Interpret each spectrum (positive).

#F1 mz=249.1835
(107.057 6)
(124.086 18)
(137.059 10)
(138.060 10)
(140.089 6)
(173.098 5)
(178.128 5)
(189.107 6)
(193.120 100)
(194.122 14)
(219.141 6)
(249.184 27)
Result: Ion formula probably C16H25O2+. A better scan would help confirm this. Much of the strong signal is not assigned to this ion. Elutes at 508 s.

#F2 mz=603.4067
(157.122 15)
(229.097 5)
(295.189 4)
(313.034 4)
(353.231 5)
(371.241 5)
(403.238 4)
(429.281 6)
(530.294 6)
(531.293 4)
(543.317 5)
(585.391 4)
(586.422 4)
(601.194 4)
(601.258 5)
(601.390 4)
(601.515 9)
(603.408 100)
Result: Composition C30H60NaO10+; not identified further. A better scan would help confirm this. Elutes at 642 s.

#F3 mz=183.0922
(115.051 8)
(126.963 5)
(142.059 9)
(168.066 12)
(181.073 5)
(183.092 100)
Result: Ion formula probably C12H11N2+. A better scan would help confirm this. Elutes at 698 s.

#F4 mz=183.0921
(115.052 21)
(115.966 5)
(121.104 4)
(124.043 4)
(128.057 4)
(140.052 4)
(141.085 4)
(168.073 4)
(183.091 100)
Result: Composition C12H11N2+; not identified further. A better scan would help confirm this. Elutes at 728 s.

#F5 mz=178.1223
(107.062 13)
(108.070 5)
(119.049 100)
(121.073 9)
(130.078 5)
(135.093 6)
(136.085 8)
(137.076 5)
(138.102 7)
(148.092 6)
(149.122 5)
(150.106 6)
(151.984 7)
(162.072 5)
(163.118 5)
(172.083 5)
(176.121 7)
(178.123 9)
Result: Ion formula probably C11H16NO+. (p = 0.87). Elutes at 784 s.
Fragment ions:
119.049 = C8H7O+

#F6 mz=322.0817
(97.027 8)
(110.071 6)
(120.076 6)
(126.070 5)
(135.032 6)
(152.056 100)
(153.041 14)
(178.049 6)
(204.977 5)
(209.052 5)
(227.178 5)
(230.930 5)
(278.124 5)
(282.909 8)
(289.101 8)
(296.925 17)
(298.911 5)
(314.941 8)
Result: Ion formula probably C12H17N3NaO4S+. (p = 0.68). Elutes at 802 s.
Fragment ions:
97.027 = C5H5O2+
110.071 = C5H8N3+
120.076 = C3H10N3O2+
178.049 = C9H8NO3+
209.052 = C7H10N2NaO4+

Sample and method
Organism: Cutibacterium acnes
Instrument: maXis
Run details: treatment: monoculture; method: C18 reversed phase, ESI positive, maXis Q-TOF; strain: KPA171202; material: culture supernatant XAD16 extract; setting: anaerobic culture; medium: BHI liquid medium
Data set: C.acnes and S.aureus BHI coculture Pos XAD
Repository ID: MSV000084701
